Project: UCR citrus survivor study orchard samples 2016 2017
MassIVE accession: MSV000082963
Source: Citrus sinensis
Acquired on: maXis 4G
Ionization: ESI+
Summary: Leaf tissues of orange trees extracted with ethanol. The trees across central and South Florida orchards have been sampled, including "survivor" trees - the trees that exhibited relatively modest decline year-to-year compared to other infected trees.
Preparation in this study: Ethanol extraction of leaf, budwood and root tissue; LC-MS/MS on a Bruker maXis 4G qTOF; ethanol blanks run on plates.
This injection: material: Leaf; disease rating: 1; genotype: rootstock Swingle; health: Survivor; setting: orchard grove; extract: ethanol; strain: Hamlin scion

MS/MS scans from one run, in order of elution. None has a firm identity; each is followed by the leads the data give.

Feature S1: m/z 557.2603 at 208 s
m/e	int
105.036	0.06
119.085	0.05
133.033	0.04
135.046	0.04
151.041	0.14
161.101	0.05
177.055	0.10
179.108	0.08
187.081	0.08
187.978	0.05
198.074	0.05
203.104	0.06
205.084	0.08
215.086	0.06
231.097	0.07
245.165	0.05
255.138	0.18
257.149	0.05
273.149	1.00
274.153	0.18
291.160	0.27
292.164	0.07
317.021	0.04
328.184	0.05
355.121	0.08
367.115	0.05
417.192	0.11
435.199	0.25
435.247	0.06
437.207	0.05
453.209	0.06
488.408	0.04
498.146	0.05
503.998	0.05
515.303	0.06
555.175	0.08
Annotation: Likely formula C27H40O12 ([M+H]+, ion C27H41O12+). (p = 0.87).
Peak formulas, by exact mass: 119.085 = C9H11+; 177.055 = C10H9O3+; 179.108 = C11H15O2+; 205.084 = C12H13O3+; 215.086 = C17H11+; 255.138 = C17H19O2+; 273.149 = C17H21O3+; 291.160 = C17H23O4+; 355.121 = C13H23O11+; 417.192 = C16H33O12+; 435.199 = C23H31O8+; 453.209 = C23H33O9+

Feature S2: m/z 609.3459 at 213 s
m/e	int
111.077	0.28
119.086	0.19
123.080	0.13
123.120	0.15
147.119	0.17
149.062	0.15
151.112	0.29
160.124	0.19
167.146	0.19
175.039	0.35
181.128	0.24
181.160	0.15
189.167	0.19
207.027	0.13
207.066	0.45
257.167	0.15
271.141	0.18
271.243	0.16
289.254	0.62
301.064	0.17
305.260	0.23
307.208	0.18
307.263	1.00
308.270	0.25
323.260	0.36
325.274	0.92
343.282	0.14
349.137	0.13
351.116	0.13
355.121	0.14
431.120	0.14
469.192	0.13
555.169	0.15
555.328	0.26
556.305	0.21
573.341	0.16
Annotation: Small ions: 119.086 C9H11+.

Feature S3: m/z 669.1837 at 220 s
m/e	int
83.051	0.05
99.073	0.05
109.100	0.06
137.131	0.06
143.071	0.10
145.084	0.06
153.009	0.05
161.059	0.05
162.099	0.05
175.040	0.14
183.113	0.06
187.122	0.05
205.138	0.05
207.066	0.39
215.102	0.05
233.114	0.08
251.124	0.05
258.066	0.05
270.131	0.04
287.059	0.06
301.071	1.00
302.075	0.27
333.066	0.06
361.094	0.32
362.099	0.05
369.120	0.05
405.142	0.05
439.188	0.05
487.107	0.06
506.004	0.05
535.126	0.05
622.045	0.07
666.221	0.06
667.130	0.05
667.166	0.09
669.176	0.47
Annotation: Likely formula C33H32O15 ([M+H]+, ion C33H33O15+). This scan alone may not settle the call. (p = 0.84).
Peak formulas, by exact mass: 109.100 = C8H13+; 143.071 = C7H11O3+; 161.059 = C10H9O2+; 207.066 = C11H11O4+; 287.059 = C8H15O11+; 301.071 = C16H13O6+; 333.066 = C9H17O13+; 361.094 = C18H17O8+; 369.120 = C17H21O9+; 405.142 = C17H25O11+; 439.188 = C29H27O4+; 487.107 = C20H23O14+; 535.126 = C28H23O11+; 669.176 = C33H33O15+ precursor
Structure candidates for C33H32O15 [M+H]+, most likely first: COc1cc(-c2cc(=O)c3c(O)cc(OC4OC(COC(=O)C=Cc5cc(OC)c(O)c(OC)c5)C(O)C(O)C4O)cc3o2)ccc1O (in silico) (0.12); COc1cc(C=CC(=O)OCC2OC(Oc3cc4oc(-c5ccc(O)cc5)cc(=O)c4c(O)c3OC)C(O)C(O)C2O)cc(OC)c1O (0.06); something else (0.82)

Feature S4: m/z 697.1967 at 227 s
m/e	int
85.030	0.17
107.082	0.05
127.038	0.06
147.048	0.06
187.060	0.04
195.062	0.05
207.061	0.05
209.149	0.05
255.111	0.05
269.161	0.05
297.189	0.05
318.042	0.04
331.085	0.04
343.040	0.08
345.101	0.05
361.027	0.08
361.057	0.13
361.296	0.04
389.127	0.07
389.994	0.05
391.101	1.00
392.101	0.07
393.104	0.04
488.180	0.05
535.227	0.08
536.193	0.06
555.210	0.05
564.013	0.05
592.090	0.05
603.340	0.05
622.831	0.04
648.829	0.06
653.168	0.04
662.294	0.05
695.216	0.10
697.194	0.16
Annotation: Best ion formula, uncertain: C31H37O18+. (p = 0.60).
Peak formulas, by exact mass: 127.038 = C6H7O3+; 187.060 = C8H11O5+; 269.161 = C11H25O7+; 331.085 = C10H19O12+; 345.101 = C11H21O12+; 361.057 = C17H13O9+; 389.127 = C13H25O13+; 391.101 = C19H19O9+; 653.168 = C29H33O17+ (loss of C2H4O); 697.194 = C31H37O18+ precursor
Structure candidates for C31H36O18 [M+H]+, most likely first: COc1cc(-c2oc3c(OC)c(O)c(OC)c(OC)c3c(=O)c2OC2OC(COC(=O)CC(C)(O)CC(=O)O)C(O)C(O)C2O)ccc1O (0.20); something else (0.80)

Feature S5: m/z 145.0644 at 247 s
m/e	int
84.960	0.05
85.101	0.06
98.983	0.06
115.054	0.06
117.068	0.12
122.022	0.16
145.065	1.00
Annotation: Best ion formula, uncertain: C10H9O+.

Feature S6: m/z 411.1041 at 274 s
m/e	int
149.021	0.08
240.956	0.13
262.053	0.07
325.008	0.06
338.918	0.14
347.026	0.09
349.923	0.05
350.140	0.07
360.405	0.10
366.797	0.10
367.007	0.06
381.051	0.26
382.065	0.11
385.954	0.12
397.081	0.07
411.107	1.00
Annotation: Best ion formula, uncertain: C20H20NaO8+. This scan alone may not settle the call.

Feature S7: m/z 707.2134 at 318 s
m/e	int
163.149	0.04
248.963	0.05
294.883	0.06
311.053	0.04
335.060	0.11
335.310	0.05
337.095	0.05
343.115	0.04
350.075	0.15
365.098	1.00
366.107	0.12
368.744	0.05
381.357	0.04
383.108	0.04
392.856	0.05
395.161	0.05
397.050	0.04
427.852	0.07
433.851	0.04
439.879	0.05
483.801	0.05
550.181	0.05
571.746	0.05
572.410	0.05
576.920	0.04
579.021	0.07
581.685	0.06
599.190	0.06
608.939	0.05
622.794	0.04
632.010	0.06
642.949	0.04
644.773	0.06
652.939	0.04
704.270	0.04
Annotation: Best ion formula, uncertain: C38H36NaO12+. This ion alone may not settle the call. (p = 0.67).
Peak formulas, by exact mass: 163.149 = C12H19+; 397.050 = C18H14NaO9+

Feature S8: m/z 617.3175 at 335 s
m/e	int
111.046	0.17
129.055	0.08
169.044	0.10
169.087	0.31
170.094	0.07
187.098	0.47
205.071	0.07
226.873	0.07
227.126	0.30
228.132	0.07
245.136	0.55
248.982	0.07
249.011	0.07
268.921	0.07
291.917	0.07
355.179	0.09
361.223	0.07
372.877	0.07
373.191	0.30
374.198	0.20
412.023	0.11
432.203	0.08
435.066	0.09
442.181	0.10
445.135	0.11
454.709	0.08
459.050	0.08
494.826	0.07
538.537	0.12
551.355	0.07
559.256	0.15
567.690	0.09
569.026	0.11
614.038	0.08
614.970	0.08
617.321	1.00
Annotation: Ranked ion formulas (unconfirmed): C31H45N4O9+ (score 0.11, explains 68%).
